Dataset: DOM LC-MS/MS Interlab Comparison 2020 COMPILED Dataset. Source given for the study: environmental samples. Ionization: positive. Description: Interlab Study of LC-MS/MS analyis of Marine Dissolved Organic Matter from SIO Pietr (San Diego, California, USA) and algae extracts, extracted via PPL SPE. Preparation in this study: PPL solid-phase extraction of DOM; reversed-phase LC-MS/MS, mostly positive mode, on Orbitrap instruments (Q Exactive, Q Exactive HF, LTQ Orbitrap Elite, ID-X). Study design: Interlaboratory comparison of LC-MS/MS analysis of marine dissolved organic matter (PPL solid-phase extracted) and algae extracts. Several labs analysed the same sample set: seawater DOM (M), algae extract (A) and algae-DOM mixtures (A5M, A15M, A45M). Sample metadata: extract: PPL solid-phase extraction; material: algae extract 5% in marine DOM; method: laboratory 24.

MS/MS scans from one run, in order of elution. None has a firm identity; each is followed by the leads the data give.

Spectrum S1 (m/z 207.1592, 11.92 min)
m/z 59.049: 100 "C3H7O+", 73.065: 24 "C4H9O+", 117.091: 16 "C6H13O2+", 119.086: 10 "C9H11+", 133.101: 9, 147.044: 16, 147.055: 19, 147.081: 12, 161.096: 14, 179.107: 29, 189.055: 15, 189.092: 10, 189.164: 6, 190.086: 30.
Likely formula C10H22O4 ([M+H]+, ion C10H23O4+). Class: Organooxygen compounds. Estimated probability 0.86.

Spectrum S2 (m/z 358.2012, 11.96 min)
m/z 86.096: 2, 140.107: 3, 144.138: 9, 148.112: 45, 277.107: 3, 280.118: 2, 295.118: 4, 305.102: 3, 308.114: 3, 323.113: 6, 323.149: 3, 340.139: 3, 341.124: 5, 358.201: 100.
Ion formula probably C21H28NO4+. This spectrum alone may not be enough to confirm it. Estimated probability 0.72.

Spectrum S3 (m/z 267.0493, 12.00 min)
m/z 58.065: 100 "C3H8N+", 133.101: 8 "C10H13+", 143.073: 8, 175.112: 8, 189.091: 8, 203.107: 8, 207.102: 9, 221.081: 7, 221.117: 15, 221.992: 93 "C10H9BrN+", 231.101: 7, 249.086: 8, 249.112: 18, 267.050: 59 "C12H16BrN2+ precursor".
[M+H]+ of C12H15BrN2; a weak lead is 5-Bromo-DMT, CN(C)CCc1c[nH]c2ccc(Br)cc12 or something close to it. Class: Indoles and derivatives. Estimated probability 0.51.
Ranked candidates for C12H15BrN2 [M+H]+: 5-Bromo-DMT, CN(C)CCc1c[nH]c2ccc(Br)cc12 (35%); 2-(6-bromo-1H-indol-3-yl)-N,N-dimethylethanamine, CN(C)CCc1c[nH]c2cc(Br)ccc12 (5%); not listed (60%)

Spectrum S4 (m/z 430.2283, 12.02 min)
m/z 59.049: 9 "C3H7O+", 103.039: 40 "C4H7O3+", 103.075: 7 "C5H11O2+", 117.055: 100 "C5H9O3+", 147.065: 6 "C6H11O4+", 161.081: 12 "C7H13O4+", 317.102: 6, 349.128: 7, 377.124: 10, 395.133: 18, 412.903: 9, 413.144: 8, 413.202: 5 "C17H33O11+", 430.224: 45 "C17H36NO11+ precursor".
[M+NH4]+ of C17H32O11; a weak lead is COC(=O)COCCOCCOCCOCCOCCOCCOCC(=O)O or something close to it. Class: Carboxylic acids and derivatives. Estimated probability 0.51.
Ranked candidates for C17H32O11 [M+NH4]+: COC(=O)COCCOCCOCCOCCOCCOCCOCC(=O)O (44%); not listed (56%)

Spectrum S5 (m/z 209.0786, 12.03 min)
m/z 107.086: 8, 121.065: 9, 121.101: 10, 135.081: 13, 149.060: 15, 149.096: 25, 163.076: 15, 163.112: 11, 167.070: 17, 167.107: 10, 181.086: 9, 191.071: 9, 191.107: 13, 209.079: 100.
Ion formula probably C9H14NaO4+.

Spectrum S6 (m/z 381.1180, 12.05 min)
m/z 229.123: 47 "C15H17O2+", 257.117: 49 "C16H17O3+", 289.106: 48, 299.128: 67, 303.120: 47, 317.102: 51 "C17H17O6+", 317.138: 99, 335.112: 70, 335.146: 52, 345.133: 78, 349.142: 57, 363.107: 77 "C18H19O8+", 363.145: 100, 381.118: 80 "C18H21O9+ precursor".
Ion formula probably C18H21O9+. Estimated probability 0.64.

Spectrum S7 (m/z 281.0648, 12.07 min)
m/z 60.081: 8 "C3H10N+", 143.073: 5, 175.076: 5, 203.071: 5, 203.107: 4, 217.122: 6, 221.081: 6, 221.118: 5, 221.991: 100 "C10H9BrN+", 235.097: 7, 235.133: 5, 263.092: 6, 263.128: 8, 281.065: 36 "C13H18BrN2+ precursor".
Likely formula C13H18BrN2 ([M]+, ion C13H18BrN2+). Estimated probability 0.81.
Ranked candidates for C13H18BrN2 [M]+: 2-(5-bromo-1H-indol-3-yl)ethyl-trimethylazanium, C[N+](C)(C)CCc1c[nH]c2ccc(Br)cc12 (16%); C[N+](C)(C)CCc1c[nH]c2cc(Br)ccc12 (in silico) (5%); not listed (79%)

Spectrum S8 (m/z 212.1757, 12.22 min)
m/z 152.143: 21 "C10H18N+", 170.154: 74 "C10H20NO+", 212.176: 100 "C11H22N3O+ precursor".
Likely formula C11H21N3O ([M+H]+, ion C11H22N3O+). Estimated probability 0.80.

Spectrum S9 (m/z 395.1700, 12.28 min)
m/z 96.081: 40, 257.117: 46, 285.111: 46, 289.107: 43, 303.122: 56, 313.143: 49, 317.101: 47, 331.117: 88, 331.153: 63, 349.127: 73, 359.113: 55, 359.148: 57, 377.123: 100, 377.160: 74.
Neutral losses: H2O to 377.160, CH2O2 + H2O to 331.153. Low-mass fragments fit 96.081 C6H10N+. No formula scored well. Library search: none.

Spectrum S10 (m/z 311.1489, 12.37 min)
m/z 177.091: 59 "C11H13O2+", 205.086: 62 "C12H13O3+", 205.122: 47 "C13H17O2+", 219.102: 57 "C13H15O3+", 233.081: 65 "C13H13O4+", 233.117: 43 "C14H17O3+", 247.096: 66 "C14H15O4+", 247.133: 65 "C15H19O3+", 251.091: 55 "C13H15O5+", 265.108: 87 "C14H17O5+", 265.144: 53 "C15H21O4+", 275.128: 59 "C16H19O4+", 293.102: 100, 293.137: 86.
Likely formula C16H22O6 ([M+H]+, ion C16H23O6+). Estimated probability 0.95.

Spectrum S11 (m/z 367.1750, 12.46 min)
m/z 215.107: 42 "C14H15O2+", 243.102: 46, 257.117: 42 "C16H17O3+", 261.112: 44 "C15H17O4+", 275.128: 53 "C16H19O4+", 285.112: 38 "C17H17O4+", 289.106: 52 "C16H17O5+", 303.122: 88 "C17H19O5+", 321.132: 79, 331.117: 51, 331.154: 38 "C19H23O5+", 335.124: 39, 349.127: 100, 349.162: 39.
Likely formula C19H26O7 ([M+H]+, ion C19H27O7+). Estimated probability 0.86.

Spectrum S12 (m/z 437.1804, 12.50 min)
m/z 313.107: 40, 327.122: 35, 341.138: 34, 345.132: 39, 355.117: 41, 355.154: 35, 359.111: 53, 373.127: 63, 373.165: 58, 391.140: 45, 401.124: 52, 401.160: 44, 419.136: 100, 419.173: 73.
Neutral losses: 2 H2O to 401.160, C2H6O to 391.140, CH2O2 + H2O to 373.165. No formula scored well. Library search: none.

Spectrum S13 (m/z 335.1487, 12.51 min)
m/z 164.071: 42, 201.091: 46 "C13H13O2+", 215.107: 42 "C14H15O2+", 229.086: 42 "C14H13O3+", 229.122: 52 "C15H17O2+", 243.102: 51 "C15H15O3+", 243.138: 41 "C16H19O2+", 271.133: 61 "C17H19O3+", 289.106: 65, 289.143: 80 "C17H21O4+", 303.136: 45, 317.100: 47, 317.136: 94, 335.148: 100 "C18H23O6+ precursor".
Ion formula probably C18H23O6+. Estimated probability 0.90.

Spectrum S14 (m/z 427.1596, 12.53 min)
m/z 127.039: 37 "C6H7O3+", 199.042: 100, 217.053: 56, 271.096: 39, 303.123: 37 "C17H19O5+", 317.102: 39 "C17H17O6+", 331.118: 63 "C18H19O6+", 342.973: 53, 345.133: 51 "C19H21O6+", 349.127: 44, 363.144: 65 "C19H23O7+", 377.123: 38 "C19H21O8+", 391.138: 53 "C20H23O8+", 409.150: 51 "C20H25O9+".
Ion formula probably C20H27O10+. Estimated probability 0.72.

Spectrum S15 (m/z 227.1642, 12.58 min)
m/z 99.044: 75 "C5H7O2+", 109.065: 47 "C7H9O+", 109.101: 57 "C8H13+", 113.060: 82 "C6H9O2+", 127.112: 34 "C8H15O+", 135.081: 31, 149.096: 34 "C10H13O+", 151.112: 29 "C10H15O+", 163.112: 54 "C11H15O+", 167.070: 41, 191.107: 97, 195.065: 32, 209.117: 100, 209.154: 47 "C13H21O2+".
Likely formula C13H22O3 ([M+H]+, ion C13H23O3+). Estimated probability 0.86.

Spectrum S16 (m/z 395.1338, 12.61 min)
m/z 285.112: 51 "C17H17O4+", 289.107: 47 "C16H17O5+", 303.122: 48 "C17H19O5+", 313.143: 52, 317.102: 47 "C17H17O6+", 331.117: 80 "C18H19O6+", 331.154: 66, 349.128: 80 "C18H21O7+", 349.163: 45, 359.113: 58 "C19H19O7+", 359.148: 73, 377.124: 100 "C19H21O8+", 377.160: 89, 395.135: 96 "C19H23O9+ precursor".
Likely formula C19H22O9 ([M+H]+, ion C19H23O9+). Estimated probability 0.81.

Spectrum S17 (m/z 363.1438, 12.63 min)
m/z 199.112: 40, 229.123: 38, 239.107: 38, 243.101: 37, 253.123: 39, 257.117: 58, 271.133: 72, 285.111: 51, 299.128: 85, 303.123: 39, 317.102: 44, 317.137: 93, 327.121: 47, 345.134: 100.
Neutral losses: H2O to 345.134, C2H6O to 317.102, C2H4O2 to 303.123, CH2O2 + H2O to 299.128. No formula scored well. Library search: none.

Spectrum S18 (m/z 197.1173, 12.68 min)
m/z 95.049: 9 "C6H7O+", 107.086: 15 "C8H11+", 109.065: 8 "C7H9O+", 113.060: 29 "C6H9O2+", 119.086: 9 "C9H11+", 123.081: 8 "C8H11O+", 133.101: 20 "C10H13+", 135.117: 26 "C10H15+", 137.060: 17 "C8H9O2+", 137.096: 15 "C9H13O+", 151.112: 19 "C10H15O+", 161.096: 16 "C11H13O+", 179.107: 87 "C11H15O2+", 197.117: 100 "C11H17O3+ precursor".
[M+H]+ of C11H16O3, probably Loliolide, CC1(C)CC(O)CC2(C)OC(=O)C=C12. Class: Benzofurans. Estimated probability 0.82.
Ranked candidates for C11H16O3 [M+H]+: Loliolide, CC1(C)CC(O)CC2(C)OC(=O)C=C12 (82%); not listed (18%)

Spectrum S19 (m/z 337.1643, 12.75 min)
m/z 189.091: 40 "C12H13O2+", 203.107: 41 "C13H15O2+", 217.086: 39 "C13H13O3+", 231.102: 56 "C14H15O3+", 245.117: 52 "C15H17O3+", 259.096: 51 "C15H15O4+", 273.112: 72 "C16H17O4+", 273.148: 45 "C17H21O3+", 277.106: 43, 291.122: 89 "C16H19O5+", 301.144: 53 "C18H21O4+", 319.117: 100, 319.152: 83, 337.165: 58 "C18H25O6+ precursor".
Likely formula C18H24O6 ([M+H]+, ion C18H25O6+). Estimated probability 0.88.

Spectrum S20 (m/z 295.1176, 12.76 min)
m/z 161.096: 21 "C11H13O+", 163.039: 34 "C9H7O3+", 175.075: 18 "C11H11O2+", 189.091: 32 "C12H13O2+", 203.107: 31 "C13H15O2+", 217.086: 33 "C13H13O3+", 231.102: 31 "C14H15O3+", 231.138: 20, 235.097: 30 "C13H15O4+", 249.112: 39 "C14H17O4+", 249.148: 17, 277.106: 41 "C15H17O5+", 277.143: 29, 295.116: 100 "C15H19O6+ precursor".
Likely formula C15H18O6 ([M+H]+, ion C15H19O6+). Estimated probability 0.90.

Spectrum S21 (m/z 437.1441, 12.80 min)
m/z 313.107: 54 "C18H17O5+", 313.143: 43, 327.122: 53 "C19H19O5+", 331.117: 47 "C18H19O6+", 341.138: 51 "C20H21O5+", 359.112: 59, 373.128: 65 "C20H21O7+", 373.164: 70, 391.139: 54 "C20H23O8+", 401.127: 52, 401.157: 58, 419.134: 96 "C21H23O9+", 419.171: 100, 437.146: 96 "C21H25O10+ precursor".
Likely formula C21H24O10 ([M+H]+, ion C21H25O10+). Estimated probability 0.83.

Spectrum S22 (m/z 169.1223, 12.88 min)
m/z 81.070: 26 "C6H9+", 93.070: 8 "C7H9+", 95.049: 9 "C6H7O+", 95.086: 24 "C7H11+", 107.086: 29 "C8H11+", 109.065: 56 "C7H9O+", 109.101: 11 "C8H13+", 123.081: 37 "C8H11O+", 123.117: 14 "C9H15+", 137.060: 91, 141.091: 100 "C8H13O2+", 151.076: 19, 151.112: 16 "C10H15O+", 169.122: 8 "C10H17O2+ precursor".
Likely formula C10H16O2 ([M+H]+, ion C10H17O2+). Estimated probability 0.89.
Ranked candidates for C10H16O2 [M+H]+: diosphenol, CC1=C(O)C(=O)C(C(C)C)CC1 (6%); Geranic acid, CC(C)=CCCC(C)=CC(=O)O (5%); Massoia lactone, CCCCCC1CC=CC(=O)O1 (4%); not listed (85%)

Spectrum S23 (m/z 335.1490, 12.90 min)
m/z 201.091: 38 "C13H13O2+", 215.107: 39 "C14H15O2+", 229.123: 42 "C15H17O2+", 243.138: 42 "C16H19O2+", 257.117: 40 "C16H17O3+", 271.133: 64 "C17H19O3+", 275.127: 36 "C16H19O4+", 289.107: 45 "C16H17O5+", 289.143: 71 "C17H21O4+", 299.128: 38 "C18H19O4+", 303.135: 66, 317.100: 44, 317.137: 88, 335.149: 100 "C18H23O6+ precursor".
Ion formula C18H23O6+; adduct and structure open. May be an in-source fragment. Estimated probability 0.99.

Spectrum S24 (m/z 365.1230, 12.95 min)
m/z 241.122: 30 "C16H17O2+", 259.109: 78, 273.111: 40, 283.133: 33, 287.127: 39 "C17H19O4+", 301.105: 39, 301.143: 69, 319.117: 53 "C17H19O6+", 319.153: 59, 329.139: 56, 333.147: 57, 347.111: 51, 347.148: 100, 365.123: 71 "C18H21O8+ precursor".
Ion formula probably C18H21O8+. This scan alone may not settle the call. Estimated probability 0.76.

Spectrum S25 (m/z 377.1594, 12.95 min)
m/z 257.117: 26 "C16H17O3+", 267.138: 22 "C18H19O2+", 271.096: 22 "C16H15O4+", 285.112: 22 "C17H17O4+", 285.149: 23 "C18H21O3+", 299.091: 22 "C17H15O5+", 299.128: 27 "C18H19O4+", 313.144: 53 "C19H21O4+", 331.118: 39 "C18H19O6+", 331.154: 47 "C19H23O5+", 341.138: 24, 359.110: 43, 359.147: 64, 377.161: 100 "C20H25O7+ precursor".
Likely formula C20H24O7 ([M+H]+, ion C20H25O7+). Estimated probability 0.73.
Ranked candidates for C20H24O7 [M+H]+: Ailanthone, C=C1C(O)C2(O)OCC34C(CC5C(C)=CC(=O)C(O)C5(C)C23)OC(=O)CC14 (6%); CC1C(=O)OC2CC34C5CC(C(C)(C)C)C36CC(=O)OC6OC4(C(=O)O5)C21 (5%); Shinjudilactone, CC1=CC(=O)C(O)C2(C)C1CC1OC(=O)CC3C(C)C4(O)C(=O)OCC13C42 (5%); not listed (84%)

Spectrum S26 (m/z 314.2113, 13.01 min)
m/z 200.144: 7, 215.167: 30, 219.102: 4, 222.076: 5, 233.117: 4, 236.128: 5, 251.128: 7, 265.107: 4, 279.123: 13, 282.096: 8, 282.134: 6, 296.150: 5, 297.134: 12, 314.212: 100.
No formula scored well. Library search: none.

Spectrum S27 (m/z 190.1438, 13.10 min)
m/z 83.086: 12 "C6H11+", 84.089: 15, 97.101: 19 "C7H13+", 98.105: 55, 108.089: 13, 109.101: 95 "C8H13+", 125.096: 13 "C8H13O+", 126.099: 100, 136.084: 8, 137.096: 14 "C9H13O+", 155.107: 20 "C9H15O2+", 162.091: 9, 172.956: 18, 173.117: 56 "C9H17O3+".
Likely formula C9H16O3 ([M+NH4]+, ion C9H20NO3+). Estimated probability 0.99.

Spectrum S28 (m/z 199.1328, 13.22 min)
m/z 69.070: 52 "C5H9+", 93.070: 44 "C7H9+", 107.086: 51 "C8H11+", 111.117: 51 "C8H15+", 121.065: 48 "C8H9O+", 121.101: 58 "C9H13+", 125.096: 51 "C8H13O+", 139.075: 74 "C8H11O2+", 149.060: 49, 149.096: 100 "C10H13O+", 153.091: 55 "C9H13O2+", 167.070: 82, 167.107: 57 "C10H15O2+", 181.086: 37.
Likely formula C11H18O3 ([M+H]+, ion C11H19O3+). Estimated probability 0.77.

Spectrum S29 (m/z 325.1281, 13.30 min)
m/z 191.107: 50 "C12H15O2+", 201.091: 48 "C13H13O2+", 205.086: 57 "C12H13O3+", 219.102: 85 "C13H15O3+", 233.117: 58 "C14H17O3+", 247.096: 93 "C14H15O4+", 261.112: 66 "C15H17O4+", 265.107: 75 "C14H17O5+", 279.123: 79 "C15H19O5+", 289.144: 52, 293.100: 51, 307.116: 96, 307.153: 68, 325.127: 100 "C16H21O7+ precursor".
Likely formula C16H20O7 ([M+H]+, ion C16H21O7+). Estimated probability 0.88.
